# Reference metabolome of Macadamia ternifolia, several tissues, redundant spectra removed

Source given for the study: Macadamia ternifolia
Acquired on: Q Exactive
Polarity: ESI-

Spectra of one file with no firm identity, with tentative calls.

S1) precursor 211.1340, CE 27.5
add_peak(211.134, 999) (C12H19O3- precursor)
add_peak(183.139, 117) (C11H19O2-)
add_peak(193.123, 31) (C12H17O2-)
add_peak(167.144, 12) (C11H19O-)
add_peak(184.142, 12)
add_peak(167.107, 7) (C10H15O2-)
Call: Probably FA 12:2;O, C12H20O3, as [M-H]-. Confidence 0.77.

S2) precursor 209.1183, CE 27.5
add_peak(209.118, 999) (C12H17O3- precursor)
add_peak(181.123, 445) (C11H17O2-)
add_peak(121.029, 329) (C7H5O2-)
add_peak(151.112, 251) (C10H15O-)
add_peak(165.128, 223) (C11H17O-)
add_peak(71.013, 213)
add_peak(191.108, 168) (C12H15O2-)
add_peak(163.112, 77) (C11H15O-)
add_peak(125.096, 68)
add_peak(179.107, 61) (C11H15O2-)
add_peak(57.033, 58)
add_peak(59.013, 40)
add_peak(182.126, 40)
add_peak(95.049, 39)
add_peak(153.128, 38) (C10H17O-)
add_peak(111.081, 37)
add_peak(83.049, 35)
add_peak(97.065, 35)
add_peak(93.034, 29)
add_peak(147.117, 27) (C11H15-)
add_peak(145.102, 25) (C11H13-)
add_peak(61.987, 23)
Call: Tentative composition C12H17O3-. The call may need more than this one scan. Confidence 0.84.

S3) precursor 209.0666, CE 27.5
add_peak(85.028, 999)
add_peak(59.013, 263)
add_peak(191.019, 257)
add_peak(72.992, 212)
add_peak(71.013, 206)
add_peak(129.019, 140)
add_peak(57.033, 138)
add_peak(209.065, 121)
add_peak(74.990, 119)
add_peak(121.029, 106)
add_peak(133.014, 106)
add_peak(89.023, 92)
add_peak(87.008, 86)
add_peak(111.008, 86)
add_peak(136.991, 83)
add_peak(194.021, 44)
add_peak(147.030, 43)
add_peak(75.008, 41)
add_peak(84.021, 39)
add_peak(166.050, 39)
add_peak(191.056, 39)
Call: Tentative composition C7H13O7-. The call may need more than this one scan.

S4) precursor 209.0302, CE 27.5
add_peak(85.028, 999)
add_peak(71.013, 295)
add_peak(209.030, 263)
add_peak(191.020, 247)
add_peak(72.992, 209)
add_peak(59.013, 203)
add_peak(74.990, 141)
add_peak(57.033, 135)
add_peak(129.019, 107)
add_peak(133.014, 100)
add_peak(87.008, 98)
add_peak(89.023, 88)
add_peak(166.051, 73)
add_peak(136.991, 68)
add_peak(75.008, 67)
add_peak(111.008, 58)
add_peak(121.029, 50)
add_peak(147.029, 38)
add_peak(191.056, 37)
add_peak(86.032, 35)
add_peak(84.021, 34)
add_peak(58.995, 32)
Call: Tentative composition C6H9O8-. The call may need more than this one scan.

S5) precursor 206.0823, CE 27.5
add_peak(164.071, 999) (C9H10NO2-)
add_peak(206.082, 525) (C11H12NO3- precursor)
add_peak(58.029, 405)
add_peak(147.045, 346) (C9H7O2-)
add_peak(70.029, 129)
add_peak(59.013, 94)
add_peak(165.075, 84)
add_peak(91.054, 68)
add_peak(72.008, 62)
add_peak(192.043, 33)
Call: Tentative composition C11H12NO3-. The call may need more than this one scan. Confidence 0.84.

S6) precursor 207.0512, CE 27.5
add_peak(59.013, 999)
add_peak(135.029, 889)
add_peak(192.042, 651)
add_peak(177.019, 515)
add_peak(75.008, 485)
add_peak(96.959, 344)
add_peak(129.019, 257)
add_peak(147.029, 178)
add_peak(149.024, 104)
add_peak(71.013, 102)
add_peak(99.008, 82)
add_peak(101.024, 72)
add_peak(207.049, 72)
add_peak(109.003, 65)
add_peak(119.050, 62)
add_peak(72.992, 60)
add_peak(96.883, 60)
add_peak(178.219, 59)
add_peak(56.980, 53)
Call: Tentative composition C7H11O7-. The call may need more than this one scan.

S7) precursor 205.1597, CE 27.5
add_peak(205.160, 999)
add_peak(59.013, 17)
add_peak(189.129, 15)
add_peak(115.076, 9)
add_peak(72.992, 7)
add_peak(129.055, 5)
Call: C14H21O-; most likely C14H22O as [M-H]-. No structure assigned.

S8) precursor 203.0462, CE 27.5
add_peak(134.024, 999) (C7H4NO2-)
add_peak(176.035, 407) (C9H6NO3-)
add_peak(203.047, 247) (C10H7N2O3- precursor)
add_peak(148.040, 242) (C8H6NO2-)
add_peak(59.013, 215)
add_peak(149.024, 129) (C8H5O3-)
add_peak(157.040, 107) (C9H5N2O-)
add_peak(121.029, 101)
add_peak(163.027, 88)
add_peak(162.019, 86)
add_peak(132.045, 83)
add_peak(106.029, 74)
add_peak(64.018, 59)
add_peak(65.997, 55)
add_peak(185.035, 52)
add_peak(177.039, 51)
add_peak(72.992, 41)
add_peak(135.028, 41)
add_peak(159.044, 37)
add_peak(67.018, 34)
add_peak(120.045, 31)
Call: Tentative composition C10H7N2O3-. Confidence 0.75.

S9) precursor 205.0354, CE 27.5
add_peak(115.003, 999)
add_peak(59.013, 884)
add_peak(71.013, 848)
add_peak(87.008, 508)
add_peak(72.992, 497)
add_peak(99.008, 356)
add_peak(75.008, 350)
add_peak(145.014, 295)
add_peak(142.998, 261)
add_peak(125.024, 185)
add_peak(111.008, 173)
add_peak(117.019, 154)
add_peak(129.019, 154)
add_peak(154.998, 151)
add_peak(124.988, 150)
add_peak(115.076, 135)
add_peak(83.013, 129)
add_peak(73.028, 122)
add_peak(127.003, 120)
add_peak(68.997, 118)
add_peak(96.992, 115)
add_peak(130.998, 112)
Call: Tentative composition C7H9O7-. The call may need more than this one scan.

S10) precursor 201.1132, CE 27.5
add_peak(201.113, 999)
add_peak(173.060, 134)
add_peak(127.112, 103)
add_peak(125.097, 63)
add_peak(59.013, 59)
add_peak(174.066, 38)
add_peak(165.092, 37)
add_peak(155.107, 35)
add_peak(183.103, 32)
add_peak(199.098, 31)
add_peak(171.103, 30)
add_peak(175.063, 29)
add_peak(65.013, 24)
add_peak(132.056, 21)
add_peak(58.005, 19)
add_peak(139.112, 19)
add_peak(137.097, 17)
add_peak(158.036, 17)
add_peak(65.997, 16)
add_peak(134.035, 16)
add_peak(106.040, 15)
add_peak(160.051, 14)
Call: Tentative composition C10H17O4-. The call may need more than this one scan.

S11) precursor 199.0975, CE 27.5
add_peak(199.097, 999) (C10H15O4- precursor)
add_peak(171.102, 495) (C9H15O3-)
add_peak(73.028, 238)
add_peak(137.096, 146)
add_peak(125.096, 133) (C8H13O-)
add_peak(155.107, 126)
add_peak(127.112, 98)
add_peak(125.060, 96) (C7H9O2-)
add_peak(58.005, 78)
add_peak(181.087, 73) (C10H13O3-)
add_peak(173.060, 63)
add_peak(61.987, 60)
add_peak(153.092, 53) (C9H13O2-)
add_peak(71.013, 49)
add_peak(59.013, 45)
add_peak(65.013, 44)
add_peak(143.107, 41) (C8H15O2-)
add_peak(172.051, 38)
add_peak(141.091, 36)
add_peak(172.105, 36)
add_peak(173.046, 36)
add_peak(130.040, 35)
Call: Tentative composition C10H15O4-. The call may need more than this one scan. Confidence 0.73.

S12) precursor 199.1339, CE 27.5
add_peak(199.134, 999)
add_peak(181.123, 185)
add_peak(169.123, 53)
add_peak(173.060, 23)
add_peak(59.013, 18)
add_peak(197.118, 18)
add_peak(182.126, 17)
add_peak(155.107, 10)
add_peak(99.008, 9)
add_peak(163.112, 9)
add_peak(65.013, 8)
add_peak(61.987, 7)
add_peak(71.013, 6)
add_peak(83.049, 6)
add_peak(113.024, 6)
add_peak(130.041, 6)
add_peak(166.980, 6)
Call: Mass differences fit H2O to 181.123, CH2O to 169.123. Ranked ion formulas (unconfirmed): C11H19O3- (0% of fragment height). If right, neutral C11H20O3, [M-H]-. If C11H19O3-: fragments: 181.123 C11H17O2-, 169.123 C10H17O2-, 163.112 C11H15O-. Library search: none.

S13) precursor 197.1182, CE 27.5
add_peak(197.118, 999) (C11H17O3- precursor)
add_peak(169.123, 156) (C10H17O2-)
add_peak(153.128, 58) (C10H17O-)
add_peak(182.021, 29)
add_peak(123.008, 18)
add_peak(153.091, 17)
add_peak(69.033, 15)
add_peak(179.107, 15)
add_peak(151.112, 13) (C10H15O-)
add_peak(59.013, 12)
add_peak(166.998, 12)
add_peak(170.126, 11)
add_peak(171.067, 10)
add_peak(83.049, 8)
add_peak(141.091, 8)
add_peak(121.029, 6)
add_peak(153.056, 6)
add_peak(154.131, 6)
add_peak(61.987, 5)
add_peak(95.013, 5)
add_peak(112.016, 5)
Call: Tentative composition C11H17O3-. The call may need more than this one scan. Confidence 0.67.

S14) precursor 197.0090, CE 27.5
add_peak(125.024, 999) (C6H5O3-)
add_peak(153.019, 161) (C7H5O4-)
add_peak(123.008, 82)
add_peak(154.051, 63)
add_peak(182.022, 53)
add_peak(126.027, 51)
add_peak(81.033, 50)
add_peak(69.034, 46)
add_peak(135.008, 44)
add_peak(197.009, 43) (C8H5O6- precursor)
add_peak(153.128, 39)
add_peak(107.013, 34)
add_peak(97.028, 33)
Call: C8H5O6-; most likely C8H6O6 as [M-H]-. No structure assigned. Confidence 0.82.
Structure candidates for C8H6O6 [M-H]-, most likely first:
- 15% Puberulic acid, O=C(O)c1cc(O)c(O)c(=O)c(O)c1
- 9% formyl 3,4,5-trihydroxybenzoate, O=COC(=O)c1cc(O)c(O)c(O)c1
- 76% none of these

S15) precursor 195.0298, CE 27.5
add_peak(195.030, 999) (C9H7O5- precursor)
add_peak(123.008, 221)
add_peak(124.016, 215) (C6H4O3-•)
add_peak(59.013, 112)
add_peak(111.008, 104)
add_peak(167.035, 57) (C8H7O4-)
add_peak(152.011, 42) (C7H4O4-•)
add_peak(71.013, 33)
add_peak(107.013, 30)
add_peak(95.013, 29)
add_peak(83.013, 22)
add_peak(101.023, 22)
add_peak(139.003, 21)
add_peak(137.024, 20) (C7H5O3-)
add_peak(89.023, 19)
add_peak(108.021, 19)
add_peak(135.066, 18)
add_peak(135.008, 16)
add_peak(85.029, 15)
add_peak(150.032, 15)
add_peak(165.055, 15)
add_peak(180.043, 14)
Call: Tentative composition C9H7O5-. The call may need more than this one scan. Confidence 0.70.
Structure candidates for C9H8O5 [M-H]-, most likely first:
- 10% (3-carboxyoxyphenyl) acetate, CC(=O)Oc1cccc(OC(=O)O)c1
- 90% none of these

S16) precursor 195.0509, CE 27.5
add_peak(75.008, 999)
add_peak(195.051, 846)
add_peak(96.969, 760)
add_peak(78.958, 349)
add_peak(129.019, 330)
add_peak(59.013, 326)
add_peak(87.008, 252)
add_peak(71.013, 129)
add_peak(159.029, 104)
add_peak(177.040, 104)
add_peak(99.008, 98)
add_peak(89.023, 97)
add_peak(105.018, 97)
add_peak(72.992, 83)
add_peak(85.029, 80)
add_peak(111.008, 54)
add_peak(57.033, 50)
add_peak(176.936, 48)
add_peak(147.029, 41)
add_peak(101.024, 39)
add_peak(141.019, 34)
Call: Tentative composition C6H11O7-. The call may need more than this one scan.

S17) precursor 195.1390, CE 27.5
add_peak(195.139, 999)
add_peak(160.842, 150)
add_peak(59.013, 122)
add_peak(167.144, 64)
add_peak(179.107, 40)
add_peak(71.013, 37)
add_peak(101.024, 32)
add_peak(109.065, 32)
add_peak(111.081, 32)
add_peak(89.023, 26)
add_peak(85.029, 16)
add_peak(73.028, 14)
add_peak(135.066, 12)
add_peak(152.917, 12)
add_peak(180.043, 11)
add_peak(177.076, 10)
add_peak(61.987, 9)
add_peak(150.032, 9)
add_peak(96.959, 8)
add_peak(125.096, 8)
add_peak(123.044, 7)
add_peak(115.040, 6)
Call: Tentative composition C12H19O2-. The call may need more than this one scan.

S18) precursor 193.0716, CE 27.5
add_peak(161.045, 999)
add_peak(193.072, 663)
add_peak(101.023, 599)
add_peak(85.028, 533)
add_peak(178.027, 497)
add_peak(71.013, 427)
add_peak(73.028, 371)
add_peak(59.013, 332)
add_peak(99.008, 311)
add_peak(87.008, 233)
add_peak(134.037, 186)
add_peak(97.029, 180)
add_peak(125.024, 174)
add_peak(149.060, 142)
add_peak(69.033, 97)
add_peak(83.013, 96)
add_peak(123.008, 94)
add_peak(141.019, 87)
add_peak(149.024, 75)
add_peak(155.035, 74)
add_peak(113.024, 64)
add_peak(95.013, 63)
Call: Tentative composition C7H13O6-. The call may need more than this one scan.

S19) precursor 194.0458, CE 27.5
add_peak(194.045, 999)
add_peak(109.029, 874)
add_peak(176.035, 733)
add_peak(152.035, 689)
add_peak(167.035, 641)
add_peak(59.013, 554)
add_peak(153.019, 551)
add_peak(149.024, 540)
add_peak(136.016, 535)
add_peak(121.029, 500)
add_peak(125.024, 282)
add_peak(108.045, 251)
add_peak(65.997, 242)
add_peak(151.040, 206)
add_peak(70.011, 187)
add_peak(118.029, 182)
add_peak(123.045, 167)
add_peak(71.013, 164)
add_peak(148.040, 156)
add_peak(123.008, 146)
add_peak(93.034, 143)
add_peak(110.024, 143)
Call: Tentative composition C9H8NO4-.

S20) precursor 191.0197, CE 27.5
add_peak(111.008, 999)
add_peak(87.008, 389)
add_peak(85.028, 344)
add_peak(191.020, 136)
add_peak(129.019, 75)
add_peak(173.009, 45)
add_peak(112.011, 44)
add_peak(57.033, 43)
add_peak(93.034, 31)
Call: Tentative composition C6H7O7-. The call may need more than this one scan.

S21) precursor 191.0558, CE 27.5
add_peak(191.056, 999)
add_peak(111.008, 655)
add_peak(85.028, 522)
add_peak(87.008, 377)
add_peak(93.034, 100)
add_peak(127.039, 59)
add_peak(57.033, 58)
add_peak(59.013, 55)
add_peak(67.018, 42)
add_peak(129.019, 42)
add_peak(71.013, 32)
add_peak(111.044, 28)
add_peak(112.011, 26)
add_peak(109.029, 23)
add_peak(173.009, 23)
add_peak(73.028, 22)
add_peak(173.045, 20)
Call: Tentative composition C7H11O6-. The call may need more than this one scan.

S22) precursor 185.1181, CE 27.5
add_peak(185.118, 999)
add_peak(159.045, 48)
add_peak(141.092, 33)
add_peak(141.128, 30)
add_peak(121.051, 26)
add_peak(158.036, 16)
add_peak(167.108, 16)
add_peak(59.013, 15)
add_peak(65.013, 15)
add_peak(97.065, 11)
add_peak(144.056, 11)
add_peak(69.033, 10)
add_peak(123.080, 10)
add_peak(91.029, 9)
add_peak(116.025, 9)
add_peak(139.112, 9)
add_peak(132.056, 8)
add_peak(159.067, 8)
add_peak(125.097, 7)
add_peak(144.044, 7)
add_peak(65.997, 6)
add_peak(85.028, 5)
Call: Ion formula C10H17O3-; adduct and structure open.
